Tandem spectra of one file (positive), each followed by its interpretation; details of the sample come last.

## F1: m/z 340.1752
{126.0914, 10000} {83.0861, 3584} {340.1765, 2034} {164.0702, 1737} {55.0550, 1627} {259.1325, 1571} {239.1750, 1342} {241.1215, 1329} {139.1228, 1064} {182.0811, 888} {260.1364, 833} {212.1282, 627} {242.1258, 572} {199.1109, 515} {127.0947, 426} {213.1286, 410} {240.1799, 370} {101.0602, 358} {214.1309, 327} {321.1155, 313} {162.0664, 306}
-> Tentative composition C17H26NO6+. This ion alone may not settle the call. Eluted at 3.4 min.

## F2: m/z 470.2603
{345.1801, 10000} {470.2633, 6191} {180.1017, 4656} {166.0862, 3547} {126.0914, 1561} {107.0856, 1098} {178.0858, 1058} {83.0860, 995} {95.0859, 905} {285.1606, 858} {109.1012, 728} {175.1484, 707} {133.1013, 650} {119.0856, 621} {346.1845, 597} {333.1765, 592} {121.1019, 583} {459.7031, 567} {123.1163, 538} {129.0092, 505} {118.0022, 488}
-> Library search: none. Formula: undetermined. Fragments with one fitting formula: 133.1013 C10H13+, 126.0914 C7H12NO+, 119.0856 C9H11+, 109.1012 C8H13+, 107.0856 C8H11+, 95.0859 C7H11+, 83.0860 C6H11+. Eluted at 5.2 min.

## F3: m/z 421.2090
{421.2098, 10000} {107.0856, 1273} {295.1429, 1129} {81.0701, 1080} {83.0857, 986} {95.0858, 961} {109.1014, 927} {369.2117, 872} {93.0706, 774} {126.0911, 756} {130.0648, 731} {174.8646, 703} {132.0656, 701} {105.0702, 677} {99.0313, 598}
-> Ion C23H30N2NaO4+, likely [M+Na]+ of C23H30N2O4; structure open. This ion alone may not settle the call. Eluted at 4.3 min.

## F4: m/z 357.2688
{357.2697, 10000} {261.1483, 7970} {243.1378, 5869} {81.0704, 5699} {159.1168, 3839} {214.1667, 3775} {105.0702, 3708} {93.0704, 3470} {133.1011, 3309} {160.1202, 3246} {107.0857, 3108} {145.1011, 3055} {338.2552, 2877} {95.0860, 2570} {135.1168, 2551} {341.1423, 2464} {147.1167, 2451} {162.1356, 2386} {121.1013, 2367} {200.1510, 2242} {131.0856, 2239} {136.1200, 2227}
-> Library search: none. Formula: undetermined. Fragments with one fitting formula: 145.1011 C11H13+, 135.1168 C10H15+, 133.1011 C10H13+, 107.0857 C8H11+, 105.0702 C8H9+, 95.0860 C7H11+, 93.0704 C7H9+, 81.0704 C6H9+. Eluted at 4.4 min.

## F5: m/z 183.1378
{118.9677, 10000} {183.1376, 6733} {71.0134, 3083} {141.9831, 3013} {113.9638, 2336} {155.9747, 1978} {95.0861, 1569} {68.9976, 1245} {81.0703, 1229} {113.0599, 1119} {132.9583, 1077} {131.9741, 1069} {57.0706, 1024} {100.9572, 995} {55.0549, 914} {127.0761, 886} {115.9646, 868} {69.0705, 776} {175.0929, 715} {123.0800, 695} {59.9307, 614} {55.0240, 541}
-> Tentative composition C11H19O2+. Some main peaks are unassigned, so the spectrum may be mixed. Eluted at 6.9 min.

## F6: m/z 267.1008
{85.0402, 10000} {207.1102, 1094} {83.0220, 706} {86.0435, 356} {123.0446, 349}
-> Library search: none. Tentative formulas, best first: C9H19N2O5S+ (58% of fragment height). Fragments with one fitting formula: 85.0402 C3H5N2O+. Eluted at 2.0 min.

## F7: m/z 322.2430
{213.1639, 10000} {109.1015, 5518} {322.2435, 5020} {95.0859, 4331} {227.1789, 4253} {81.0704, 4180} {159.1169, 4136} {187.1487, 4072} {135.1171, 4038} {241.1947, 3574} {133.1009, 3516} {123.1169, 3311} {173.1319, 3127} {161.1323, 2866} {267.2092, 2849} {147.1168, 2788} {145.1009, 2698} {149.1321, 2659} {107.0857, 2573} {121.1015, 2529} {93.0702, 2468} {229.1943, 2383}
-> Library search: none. Formula: undetermined. Fragments with one fitting formula: 121.1015 C9H13+, 109.1015 C8H13+, 107.0857 C8H11+, 95.0859 C7H11+, 93.0702 C7H9+, 81.0704 C6H9+. Eluted at 6.6 min.

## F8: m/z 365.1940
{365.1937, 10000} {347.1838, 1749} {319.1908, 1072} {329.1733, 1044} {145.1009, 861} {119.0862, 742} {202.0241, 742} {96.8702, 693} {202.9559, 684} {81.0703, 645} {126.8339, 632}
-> Tentative composition C18H30NaO6+. This scan alone may not settle the call. Eluted at 3.3 min.

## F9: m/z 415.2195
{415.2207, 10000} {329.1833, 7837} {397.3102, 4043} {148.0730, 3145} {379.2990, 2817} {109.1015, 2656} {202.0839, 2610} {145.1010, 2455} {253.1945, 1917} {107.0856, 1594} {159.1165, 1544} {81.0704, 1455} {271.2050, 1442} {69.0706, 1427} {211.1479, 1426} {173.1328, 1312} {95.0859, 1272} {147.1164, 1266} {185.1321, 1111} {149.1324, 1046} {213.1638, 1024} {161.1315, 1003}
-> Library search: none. Formula: undetermined. Fragments with one fitting formula: 173.1328 C13H17+, 159.1165 C12H15+, 149.1324 C11H17+, 145.1010 C11H13+, 109.1015 C8H13+, 107.0856 C8H11+, 95.0859 C7H11+, 81.0704 C6H9+. Eluted at 4.0 min.

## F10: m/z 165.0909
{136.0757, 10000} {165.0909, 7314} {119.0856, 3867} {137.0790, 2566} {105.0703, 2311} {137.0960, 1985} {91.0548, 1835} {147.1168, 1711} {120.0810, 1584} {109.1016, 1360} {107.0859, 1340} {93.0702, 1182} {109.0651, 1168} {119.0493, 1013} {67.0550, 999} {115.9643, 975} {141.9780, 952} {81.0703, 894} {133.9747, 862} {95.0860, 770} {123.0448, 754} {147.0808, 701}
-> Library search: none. Formula: undetermined. Precursor loses CO to 137.0960, CH2O2 to 119.0856, C2H6O to 119.0493, C2H4O2 to 105.0703. Fragments with one fitting formula: 137.0960 C9H13O+, 136.0757 C8H10NO+, 120.0810 C8H10N+, 119.0856 C9H11+, 109.1016 C8H13+, 107.0859 C8H11+, 105.0703 C8H9+, 91.0548 C7H7+. Possible markers: 136.0757 (tyrosine immonium), 120.0810 (phenylalanine immonium), 91.0548 (benzyl or tropylium). Eluted at 4.2 min.

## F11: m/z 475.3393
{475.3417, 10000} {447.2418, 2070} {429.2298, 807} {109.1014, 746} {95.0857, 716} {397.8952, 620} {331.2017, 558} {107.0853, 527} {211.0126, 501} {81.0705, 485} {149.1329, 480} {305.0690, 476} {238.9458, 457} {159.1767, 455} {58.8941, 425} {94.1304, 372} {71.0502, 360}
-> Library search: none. Formula: undetermined. Fragments with one fitting formula: 149.1329 C11H17+, 109.1014 C8H13+, 107.0853 C8H11+, 95.0857 C7H11+, 81.0705 C6H9+. Eluted at 5.3 min.

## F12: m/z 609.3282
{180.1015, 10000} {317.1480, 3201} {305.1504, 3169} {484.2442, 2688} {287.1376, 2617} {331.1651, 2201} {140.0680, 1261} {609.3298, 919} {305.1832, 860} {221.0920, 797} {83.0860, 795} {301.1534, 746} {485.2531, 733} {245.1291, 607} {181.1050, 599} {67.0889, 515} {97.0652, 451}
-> Tentative composition C33H45N4O7+. Class: Tetrapyrroles and derivatives. Eluted at 4.6 min.
Candidates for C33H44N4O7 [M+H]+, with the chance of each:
CCC1=C(C)C(Cc2[nH]c(Cc3[nH]c(CC4NC(=O)C(C)=C4CCO)c(C)c3CCC(=O)O)c(CCC(=O)O)c2C)NC1=O: 13%
none of these: 87%

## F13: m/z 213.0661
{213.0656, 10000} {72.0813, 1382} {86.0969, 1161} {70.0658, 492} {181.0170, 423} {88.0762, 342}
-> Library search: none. Formula: undetermined. Fragments with one fitting formula: 88.0762 C4H10NO+, 72.0813 C4H10N+. Eluted at 2.0 min.

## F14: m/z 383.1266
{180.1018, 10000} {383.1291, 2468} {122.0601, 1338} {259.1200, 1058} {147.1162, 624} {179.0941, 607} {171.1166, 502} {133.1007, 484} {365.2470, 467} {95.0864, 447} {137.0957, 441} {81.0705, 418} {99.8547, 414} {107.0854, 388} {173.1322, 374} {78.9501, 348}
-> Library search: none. Tentative formulas, best first: C17H23N2O6S+ (65% of fragment height); C20H20ClN4O2+ (65% of fragment height). If right, neutral C17H22N2O6S, [M+H]+. Fragments with one fitting formula: 171.1166 C13H15+, 122.0601 C7H8NO+. Eluted at 4.0 min.

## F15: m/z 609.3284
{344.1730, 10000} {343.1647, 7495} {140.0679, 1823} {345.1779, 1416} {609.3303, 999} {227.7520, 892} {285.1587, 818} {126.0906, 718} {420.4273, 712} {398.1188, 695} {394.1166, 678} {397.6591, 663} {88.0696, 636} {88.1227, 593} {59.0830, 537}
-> Tentative composition C33H45N4O7+. Class: Tetrapyrroles and derivatives. Eluted at 3.4 min.

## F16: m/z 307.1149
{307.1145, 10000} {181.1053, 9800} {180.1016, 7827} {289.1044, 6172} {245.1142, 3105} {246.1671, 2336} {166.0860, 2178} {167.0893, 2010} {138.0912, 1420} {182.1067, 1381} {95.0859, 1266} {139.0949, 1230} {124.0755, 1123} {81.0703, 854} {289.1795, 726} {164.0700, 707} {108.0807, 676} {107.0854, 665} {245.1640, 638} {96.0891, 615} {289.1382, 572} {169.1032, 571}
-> Ion C14H20NaO6+, likely [M+Na]+ of C14H20O6; structure open. Eluted at 3.2 min.

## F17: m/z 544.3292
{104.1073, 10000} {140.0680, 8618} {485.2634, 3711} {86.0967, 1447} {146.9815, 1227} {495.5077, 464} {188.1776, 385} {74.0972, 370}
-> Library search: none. Formula: undetermined. Fragments with one fitting formula: 104.1073 C5H14NO+, 86.0967 C5H12N+. Possible markers: 104.1073 (choline). Eluted at 6.4 min.

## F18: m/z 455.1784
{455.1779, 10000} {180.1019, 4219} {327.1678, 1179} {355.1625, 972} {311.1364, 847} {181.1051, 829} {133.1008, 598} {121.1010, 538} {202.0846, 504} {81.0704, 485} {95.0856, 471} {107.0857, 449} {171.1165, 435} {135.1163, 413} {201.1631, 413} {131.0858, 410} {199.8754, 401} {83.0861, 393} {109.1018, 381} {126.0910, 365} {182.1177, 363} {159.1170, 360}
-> Tentative composition C22H28N2NaO7+. This ion alone may not settle the call. Eluted at 4.1 min.

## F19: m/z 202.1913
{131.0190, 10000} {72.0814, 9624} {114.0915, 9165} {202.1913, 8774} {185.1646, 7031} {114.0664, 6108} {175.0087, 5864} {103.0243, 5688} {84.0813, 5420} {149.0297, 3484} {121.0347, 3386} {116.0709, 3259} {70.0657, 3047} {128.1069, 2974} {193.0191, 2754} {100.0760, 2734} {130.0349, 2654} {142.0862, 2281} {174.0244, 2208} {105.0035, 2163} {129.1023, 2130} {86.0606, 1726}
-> Ion C10H24N3O+, likely [M+H]+ of C10H23N3O; structure open. Eluted at 0.3 min.

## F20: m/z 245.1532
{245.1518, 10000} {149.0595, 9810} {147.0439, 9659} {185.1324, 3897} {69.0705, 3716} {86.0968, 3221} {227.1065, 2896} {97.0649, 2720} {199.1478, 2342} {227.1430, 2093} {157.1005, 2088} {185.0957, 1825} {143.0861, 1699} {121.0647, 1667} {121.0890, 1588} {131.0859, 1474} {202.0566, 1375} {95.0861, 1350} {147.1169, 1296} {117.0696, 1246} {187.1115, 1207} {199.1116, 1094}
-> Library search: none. Formula: undetermined. Precursor loses H2O to 227.1430, CH2O2 to 199.1478, C2H6O to 199.1116, C2H4O2 to 185.1324. Fragments with one fitting formula: 147.1169 C11H15+, 143.0861 C11H11+, 131.0859 C10H11+, 121.0647 C8H9O+, 117.0696 C9H9+, 97.0649 C6H9O+, 95.0861 C7H11+, 86.0968 C5H12N+. Possible markers: 86.0968 (leucine or isoleucine immonium). Eluted at 3.3 min.

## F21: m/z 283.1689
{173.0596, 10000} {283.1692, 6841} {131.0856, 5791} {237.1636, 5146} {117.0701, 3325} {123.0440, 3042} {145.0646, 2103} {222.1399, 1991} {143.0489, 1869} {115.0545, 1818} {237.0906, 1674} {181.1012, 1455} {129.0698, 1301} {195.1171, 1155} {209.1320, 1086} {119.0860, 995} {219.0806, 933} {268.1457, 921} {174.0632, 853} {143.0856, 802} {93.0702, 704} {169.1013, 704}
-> The ion is C19H23O2+. This scan alone may not settle the call. Eluted at 4.2 min.

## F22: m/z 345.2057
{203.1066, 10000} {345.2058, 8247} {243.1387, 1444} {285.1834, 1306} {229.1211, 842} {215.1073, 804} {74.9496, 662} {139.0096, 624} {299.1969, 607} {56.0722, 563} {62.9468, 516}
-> Tentative composition C21H29O4+. This ion alone may not settle the call. Eluted at 5.7 min.

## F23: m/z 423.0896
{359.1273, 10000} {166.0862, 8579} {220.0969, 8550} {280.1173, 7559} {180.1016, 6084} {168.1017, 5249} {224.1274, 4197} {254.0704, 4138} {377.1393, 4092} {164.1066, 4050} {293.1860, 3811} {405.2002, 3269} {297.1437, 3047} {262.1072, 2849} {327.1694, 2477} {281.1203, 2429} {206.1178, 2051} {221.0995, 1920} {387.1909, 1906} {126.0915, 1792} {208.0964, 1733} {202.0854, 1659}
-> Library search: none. Formula: undetermined. Fragments with one fitting formula: 126.0915 C7H12NO+. Eluted at 3.2 min.

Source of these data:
Species: Rattus norvegicus
Instrument: Q Exactive
Latitude and longitude as deposited: 42.06 N, 87.67 W
Material: feces
Treatment: control diet
Time: time point 2
Strain: Sprague Dawley
Method: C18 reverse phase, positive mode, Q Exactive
Extract: methanol-water methanol-water (1:1)
Title: ONR Primary - Stool and Plasma
Keywords: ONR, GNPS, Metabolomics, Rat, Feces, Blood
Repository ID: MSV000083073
